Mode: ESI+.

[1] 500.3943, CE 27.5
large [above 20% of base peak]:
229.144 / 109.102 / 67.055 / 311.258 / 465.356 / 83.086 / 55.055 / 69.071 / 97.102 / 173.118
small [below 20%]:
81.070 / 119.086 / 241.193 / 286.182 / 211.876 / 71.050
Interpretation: Ion C28H54NO6+, likely [M+NH4]+ of C28H50O6; structure open. Likely class: Glycerolipids.
Peak assignments: 55.055 C4H7+ | 67.055 C5H7+ | 69.071 C5H9+ | 71.050 C4H7O+ | 81.070 C6H9+ | 83.086 C6H11+ | 97.102 C7H13+ | 109.102 C8H13+ | 119.086 C9H11+ | 173.118 C9H17O3+ | 229.144 C12H21O4+

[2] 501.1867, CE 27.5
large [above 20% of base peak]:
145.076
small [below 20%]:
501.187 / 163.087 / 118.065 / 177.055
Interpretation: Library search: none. Candidate ion formulas, none certain: C25H29N2O9+ (92% of fragment height). Under C25H29N2O9+: main product ions: 163.087 C9H11N2O+, 145.076 C9H9N2+, 118.065 C8H8N+.

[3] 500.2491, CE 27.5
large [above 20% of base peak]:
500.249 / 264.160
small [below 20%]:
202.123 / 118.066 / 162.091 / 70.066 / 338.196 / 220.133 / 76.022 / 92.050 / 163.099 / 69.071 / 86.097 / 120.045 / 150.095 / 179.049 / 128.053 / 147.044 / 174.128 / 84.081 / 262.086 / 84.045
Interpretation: Best ion formula, uncertain: C24H38NO10+.
Peak assignments: 69.071 C5H9+ | 70.066 C4H8N+ | 84.081 C5H10N+ | 86.097 C5H12N+ | 92.050 C6H6N+ | 118.066 C8H8N+ | 120.045 C7H6NO+ | 147.044 C9H7O2+ | 162.091 C10H12NO+ | 174.128 C12H16N+ | 179.049 C13H7O+ | 202.123 C13H16NO+ | 220.133 C13H18NO2+ | 264.160 C15H22NO3+ | 338.196 C18H28NO5+ | 500.249 precursor

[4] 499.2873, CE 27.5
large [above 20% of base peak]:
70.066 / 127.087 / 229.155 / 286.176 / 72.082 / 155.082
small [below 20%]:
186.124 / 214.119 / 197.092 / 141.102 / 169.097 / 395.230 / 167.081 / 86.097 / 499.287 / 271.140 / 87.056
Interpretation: Best ion formula, uncertain: C22H39N6O7+. Likely class: Polypeptides.
Peak assignments: 70.066 C4H8N+ | 72.082 C4H10N+ | 86.097 C5H12N+ | 127.087 C6H11N2O+ | 141.102 C7H13N2O+ | 155.082 C7H11N2O2+ | 167.081 C8H11N2O2+ | 169.097 C8H13N2O2+ | 186.124 C8H16N3O2+ | 197.092 C9H13N2O3+ | 214.119 C9H16N3O3+ | 229.155 C11H21N2O3+ | 286.176 C13H24N3O4+ | 395.230 C19H31N4O5+ | 499.287 precursor
Possible structures for C22H38N6O7 [M+H]+ (probability): CCC(C)C(NC(=O)C1CCCN1C(=O)CNC(=O)C(NC(=O)C(N)CC(N)=O)C(C)C)C(=O)O (in silico): 0.08 | CC(C)CC(NC(=O)C1CCCN1C(=O)CNC(=O)C(CC(N)=O)NC(=O)C(N)C(C)C)C(=O)O (in silico): 0.04 | Hexapeptide-12, CC(N)C(=O)N1CCCC1C(=O)NCC(=O)NC(C(=O)NCC(=O)NC(C(=O)O)C(C)C)C(C)C: 0.03 | something else: 0.85

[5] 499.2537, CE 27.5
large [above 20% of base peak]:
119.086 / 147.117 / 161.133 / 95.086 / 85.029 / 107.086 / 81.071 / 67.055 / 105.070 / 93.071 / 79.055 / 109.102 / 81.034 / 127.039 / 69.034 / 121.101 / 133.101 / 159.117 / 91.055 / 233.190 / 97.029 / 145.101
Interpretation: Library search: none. No formula scored well. Low-mass fragments fit 161.133 C12H17+, 159.117 C12H15+, 147.117 C11H15+, 145.101 C11H13+, 133.101 C10H13+, 127.039 C6H7O3+, 121.101 C9H13+, 119.086 C9H11+, 109.102 C8H13+, 107.086 C8H11+, 105.070 C8H9+, 97.029 C5H5O2+, 95.086 C7H11+, 93.071 C7H9+, 91.055 C7H7+, 85.029 C4H5O2+, 81.071 C6H9+, 81.034 C5H5O+, 79.055 C6H7+.

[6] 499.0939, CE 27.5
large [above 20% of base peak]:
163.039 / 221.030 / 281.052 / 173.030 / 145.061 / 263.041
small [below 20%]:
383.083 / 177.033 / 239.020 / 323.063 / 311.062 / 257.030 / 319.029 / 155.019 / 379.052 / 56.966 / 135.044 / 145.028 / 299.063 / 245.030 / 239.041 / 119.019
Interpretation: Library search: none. No formula scored well. Precursor loses C6H8O6 to 323.063. Low-mass fragments fit 145.061 C5H9N2O3+.

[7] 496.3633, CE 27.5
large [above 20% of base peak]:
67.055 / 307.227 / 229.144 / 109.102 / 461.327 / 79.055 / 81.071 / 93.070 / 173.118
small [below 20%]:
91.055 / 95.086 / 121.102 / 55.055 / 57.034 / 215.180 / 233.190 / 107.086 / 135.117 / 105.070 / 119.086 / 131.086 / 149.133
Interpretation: Best ion formula, uncertain: C28H50NO6+.
Peak assignments: 55.055 C4H7+ | 57.034 C3H5O+ | 67.055 C5H7+ | 79.055 C6H7+ | 81.071 C6H9+ | 91.055 C7H7+ | 93.070 C7H9+ | 95.086 C7H11+ | 105.070 C8H9+ | 107.086 C8H11+ | 109.102 C8H13+ | 119.086 C9H11+ | 121.102 C9H13+ | 131.086 C10H11+ | 135.117 C10H15+ | 149.133 C11H17+ | 173.118 C9H17O3+ | 215.180 C16H23+ | 229.144 C12H21O4+ | 233.190 C16H25O+ | 307.227 C19H31O3+ | 461.327 C28H45O5+ (H2O + NH3 lost)

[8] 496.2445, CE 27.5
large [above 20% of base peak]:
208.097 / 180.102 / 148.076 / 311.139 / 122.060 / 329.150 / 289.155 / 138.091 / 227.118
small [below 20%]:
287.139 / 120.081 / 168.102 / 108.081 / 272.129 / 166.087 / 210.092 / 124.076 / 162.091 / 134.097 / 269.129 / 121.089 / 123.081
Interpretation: Best ion formula, uncertain: C27H34N3O6+.
Peak assignments: 108.081 C7H10N+ | 120.081 C8H10N+ | 122.060 C7H8NO+ | 123.081 C8H11O+ | 124.076 C7H10NO+ | 134.097 C9H12N+ | 138.091 C8H12NO+ | 148.076 C9H10NO+ | 162.091 C10H12NO+ | 166.087 C9H12NO2+ | 168.102 C9H14NO2+ | 180.102 C10H14NO2+ | 208.097 C11H14NO3+ | 210.092 C14H12NO+ | 227.118 C14H15N2O+ | 269.129 C16H17N2O2+ | 272.129 C16H18NO3+ | 287.139 C16H19N2O3+ | 289.155 C16H21N2O3+ | 311.139 C18H19N2O3+ | 329.150 C18H21N2O4+

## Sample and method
Source given for the study: Raphanus sativus
Acquired on: Q Exactive
Data set: Reference metabolome of Raphanus sativus, several tissues, redundant spectra removed
